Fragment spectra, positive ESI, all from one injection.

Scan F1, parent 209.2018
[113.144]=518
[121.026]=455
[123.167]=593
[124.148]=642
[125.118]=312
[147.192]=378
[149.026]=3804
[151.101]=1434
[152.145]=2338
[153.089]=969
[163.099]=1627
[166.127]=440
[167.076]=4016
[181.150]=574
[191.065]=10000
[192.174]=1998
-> Precursor loses NH3 to 192.174. Fragments with one fitting formula: 152.145 C10H18N+. RT 11.8 min.

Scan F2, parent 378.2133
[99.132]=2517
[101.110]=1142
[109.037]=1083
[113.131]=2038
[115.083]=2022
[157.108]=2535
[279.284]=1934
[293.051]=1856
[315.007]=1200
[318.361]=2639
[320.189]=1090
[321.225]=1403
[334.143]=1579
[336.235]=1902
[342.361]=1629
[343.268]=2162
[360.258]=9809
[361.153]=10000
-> Fragments with one fitting formula: 113.131 C8H17+. RT 12.6 min.

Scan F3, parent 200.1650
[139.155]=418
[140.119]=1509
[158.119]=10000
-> Precursor loses C3H6 to 158.119. Best ion formula, uncertain: C11H22NO2+. Estimated probability 0.54. RT 31.6 min.

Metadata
Acquired on: LTQ Velos ETD
Run details: run type: blank; method: lipidomics LC-MS/MS positive mode
Data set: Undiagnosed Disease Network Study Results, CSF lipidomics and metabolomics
